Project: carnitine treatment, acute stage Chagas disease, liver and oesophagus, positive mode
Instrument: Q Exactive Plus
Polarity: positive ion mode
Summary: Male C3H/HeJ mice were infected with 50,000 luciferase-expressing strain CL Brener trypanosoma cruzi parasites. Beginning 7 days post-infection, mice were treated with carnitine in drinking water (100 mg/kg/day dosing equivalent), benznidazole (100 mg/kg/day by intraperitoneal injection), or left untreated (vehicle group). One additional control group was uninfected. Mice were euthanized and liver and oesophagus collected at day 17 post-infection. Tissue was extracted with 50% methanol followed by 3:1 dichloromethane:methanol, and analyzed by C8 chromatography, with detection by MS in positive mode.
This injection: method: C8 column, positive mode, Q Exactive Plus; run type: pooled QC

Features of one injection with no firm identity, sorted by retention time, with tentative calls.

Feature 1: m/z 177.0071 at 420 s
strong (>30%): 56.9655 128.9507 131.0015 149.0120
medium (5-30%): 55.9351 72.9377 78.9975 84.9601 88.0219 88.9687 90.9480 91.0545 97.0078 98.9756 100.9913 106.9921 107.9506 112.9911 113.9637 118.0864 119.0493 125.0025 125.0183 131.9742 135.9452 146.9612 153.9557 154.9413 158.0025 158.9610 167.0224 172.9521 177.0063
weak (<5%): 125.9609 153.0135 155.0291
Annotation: Reads as metal adduct ion. Estimated probability 0.64.

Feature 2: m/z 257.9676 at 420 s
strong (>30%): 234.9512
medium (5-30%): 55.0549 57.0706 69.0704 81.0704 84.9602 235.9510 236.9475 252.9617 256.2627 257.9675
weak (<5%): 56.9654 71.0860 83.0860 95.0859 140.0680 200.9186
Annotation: Reads as inorganic or metal-containing ion. This scan alone may not settle the call. Estimated probability 0.78.

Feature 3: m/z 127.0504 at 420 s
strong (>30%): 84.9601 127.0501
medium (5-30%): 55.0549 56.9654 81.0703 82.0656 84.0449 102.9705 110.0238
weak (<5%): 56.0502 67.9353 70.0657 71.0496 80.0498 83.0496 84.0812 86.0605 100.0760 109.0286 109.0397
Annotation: Losses from the precursor: NH3 to 110.0238. Main product ions: 110.0238 C5H4NO2+, 84.0449 C4H6NO+. Ion C5H7N2O2+, likely [M+H]+ of C5H6N2O2; structure open. Some main peaks are unassigned, so the spectrum may be mixed.

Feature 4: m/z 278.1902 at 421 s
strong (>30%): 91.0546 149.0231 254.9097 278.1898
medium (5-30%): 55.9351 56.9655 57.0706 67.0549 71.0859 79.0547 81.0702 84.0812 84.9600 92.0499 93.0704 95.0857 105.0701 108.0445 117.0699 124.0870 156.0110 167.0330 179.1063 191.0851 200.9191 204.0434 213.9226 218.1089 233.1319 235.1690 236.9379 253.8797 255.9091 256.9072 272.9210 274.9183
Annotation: Losses from the precursor: C2H7N to 233.1319. Fragments: 91.0546 C7H7+, 57.0706 C4H9+. Ion formula C20H24N+; adduct and structure open. Some main peaks are unassigned, so the spectrum may be mixed.

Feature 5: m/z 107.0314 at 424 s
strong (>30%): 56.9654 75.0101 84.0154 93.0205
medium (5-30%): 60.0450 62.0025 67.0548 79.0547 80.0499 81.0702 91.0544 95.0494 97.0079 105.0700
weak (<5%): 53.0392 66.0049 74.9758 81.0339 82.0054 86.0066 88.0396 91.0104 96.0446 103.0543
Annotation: No annotation.

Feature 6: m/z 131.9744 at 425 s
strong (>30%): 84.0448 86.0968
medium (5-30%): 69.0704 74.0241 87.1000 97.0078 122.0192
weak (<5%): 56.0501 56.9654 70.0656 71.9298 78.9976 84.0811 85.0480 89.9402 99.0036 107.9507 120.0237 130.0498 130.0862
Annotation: Unassigned.

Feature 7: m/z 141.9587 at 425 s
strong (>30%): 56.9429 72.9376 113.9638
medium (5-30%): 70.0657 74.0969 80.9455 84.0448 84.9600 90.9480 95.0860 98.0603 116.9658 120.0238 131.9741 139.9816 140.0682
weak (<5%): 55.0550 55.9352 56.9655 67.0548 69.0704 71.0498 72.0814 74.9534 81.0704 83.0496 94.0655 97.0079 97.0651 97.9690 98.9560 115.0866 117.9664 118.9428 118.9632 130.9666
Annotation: Likely iron adduct ion: FeC3H4NO2+. Estimated probability 0.97.

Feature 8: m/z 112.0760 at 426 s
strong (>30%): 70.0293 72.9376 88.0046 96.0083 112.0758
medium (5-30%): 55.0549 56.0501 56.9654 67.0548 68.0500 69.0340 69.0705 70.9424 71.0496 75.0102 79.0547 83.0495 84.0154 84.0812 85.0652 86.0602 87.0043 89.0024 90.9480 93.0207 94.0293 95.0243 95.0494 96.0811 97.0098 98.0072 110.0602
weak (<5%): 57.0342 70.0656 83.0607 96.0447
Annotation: Losses from the precursor: CO to 84.0812, C3H6 to 70.0293, CH3NO to 67.0548. Best ion formula, uncertain: C6H10NO+. Another ion of the same compound would help confirm this. Some main peaks are unassigned, so the spectrum may be mixed.

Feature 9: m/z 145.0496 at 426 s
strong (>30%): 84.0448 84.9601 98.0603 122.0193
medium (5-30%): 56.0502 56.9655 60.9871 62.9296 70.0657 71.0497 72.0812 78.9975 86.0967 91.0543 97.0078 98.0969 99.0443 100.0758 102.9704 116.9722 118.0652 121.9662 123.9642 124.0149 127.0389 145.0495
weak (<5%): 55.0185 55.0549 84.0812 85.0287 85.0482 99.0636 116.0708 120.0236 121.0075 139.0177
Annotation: Losses from the precursor: CH2O2 to 99.0443, C2H2O3 to 71.0497. Fragments with one fitting formula: 127.0389 C6H7O3+, 99.0443 C5H7O2+, 91.0543 C7H7+, 84.0448 C4H6NO+, 71.0497 C4H7O+. Commonly read as 84.0448 (glutamate or glutamine fragment), though other structures fit.

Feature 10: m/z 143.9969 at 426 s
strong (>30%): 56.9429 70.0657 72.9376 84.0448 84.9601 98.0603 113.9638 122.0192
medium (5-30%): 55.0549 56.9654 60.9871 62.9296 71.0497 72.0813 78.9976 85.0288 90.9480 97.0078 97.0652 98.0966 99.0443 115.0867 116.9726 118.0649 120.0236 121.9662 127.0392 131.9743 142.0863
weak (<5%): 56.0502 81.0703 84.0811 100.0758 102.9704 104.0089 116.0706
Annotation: Unassigned.

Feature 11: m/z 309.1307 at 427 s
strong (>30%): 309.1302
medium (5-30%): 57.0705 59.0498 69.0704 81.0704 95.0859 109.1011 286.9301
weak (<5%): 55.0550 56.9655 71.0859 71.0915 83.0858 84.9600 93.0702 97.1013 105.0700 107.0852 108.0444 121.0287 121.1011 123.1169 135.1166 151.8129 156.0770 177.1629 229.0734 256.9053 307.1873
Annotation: Fragment formulas: 95.0859 C7H11+, 81.0704 C6H9+, 69.0704 C5H9+. Best ion formula, uncertain: C14H22NaO6+. Estimated probability 0.53.

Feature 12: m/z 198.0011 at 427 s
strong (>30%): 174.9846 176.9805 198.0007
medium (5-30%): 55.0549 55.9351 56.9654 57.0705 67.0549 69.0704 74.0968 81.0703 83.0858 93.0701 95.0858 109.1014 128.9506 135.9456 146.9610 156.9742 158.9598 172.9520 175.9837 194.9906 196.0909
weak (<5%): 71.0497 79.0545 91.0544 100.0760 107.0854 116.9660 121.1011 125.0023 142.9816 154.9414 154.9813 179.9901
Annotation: No annotation.

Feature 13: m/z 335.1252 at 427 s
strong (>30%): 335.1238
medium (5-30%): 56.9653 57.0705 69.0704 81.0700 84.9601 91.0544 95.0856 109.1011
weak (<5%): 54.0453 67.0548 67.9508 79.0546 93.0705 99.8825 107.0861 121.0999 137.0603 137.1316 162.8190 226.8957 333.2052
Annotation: Fragment formulas: 109.1011 C8H13+, 95.0856 C7H11+, 81.0700 C6H9+, 57.0705 C4H9+. Ion C19H20NaO4+, likely [M+Na]+ of C19H20O4; structure open. Estimated probability 0.74.

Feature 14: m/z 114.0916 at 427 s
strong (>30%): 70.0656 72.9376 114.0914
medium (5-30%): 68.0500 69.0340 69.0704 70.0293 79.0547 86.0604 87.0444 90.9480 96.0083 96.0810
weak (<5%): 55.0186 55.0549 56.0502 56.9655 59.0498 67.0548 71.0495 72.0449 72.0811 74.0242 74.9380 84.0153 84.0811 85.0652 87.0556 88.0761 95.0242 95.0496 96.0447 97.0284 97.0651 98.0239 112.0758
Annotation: Losses from the precursor: H2O + NH3 to 79.0547, CH3NO to 69.0704, C2H7N to 69.0340, C2H6O to 68.0500. Peaks explained: 79.0547 C6H7+, 70.0656 C4H8N+, 70.0293 C3H4NO+, 69.0704 C5H9+, 69.0340 C4H5O+, 68.0500 C4H6N+. Ion C6H12NO+, likely [M+H]+ of C6H11NO; structure open. Estimated probability 0.81.
Ranked candidates: Caprolactam, OC1=NCCCCC1 as [M+H]+ 13% | Aminocaproic acid, NCCCCCC(=O)O as [M+H-H2O]+ 4% | other 83%

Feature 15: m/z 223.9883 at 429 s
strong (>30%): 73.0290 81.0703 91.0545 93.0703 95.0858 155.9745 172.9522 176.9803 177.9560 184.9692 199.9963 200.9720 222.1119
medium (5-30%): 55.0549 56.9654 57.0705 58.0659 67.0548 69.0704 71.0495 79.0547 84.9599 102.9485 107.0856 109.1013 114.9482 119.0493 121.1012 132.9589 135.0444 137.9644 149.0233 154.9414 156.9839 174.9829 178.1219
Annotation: Reads as inorganic or metal-containing ion. This scan alone may not settle the call. Estimated probability 0.78.

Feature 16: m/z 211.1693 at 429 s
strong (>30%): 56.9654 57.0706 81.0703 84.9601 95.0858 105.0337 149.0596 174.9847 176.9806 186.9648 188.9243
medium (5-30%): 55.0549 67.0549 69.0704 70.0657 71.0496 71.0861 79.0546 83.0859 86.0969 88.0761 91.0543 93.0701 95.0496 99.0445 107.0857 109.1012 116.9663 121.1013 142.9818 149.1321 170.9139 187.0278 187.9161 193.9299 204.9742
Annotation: Fragments with one fitting formula: 95.0858 C7H11+, 81.0703 C6H9+, 69.0704 C5H9+, 67.0549 C5H7+, 57.0706 C4H9+.
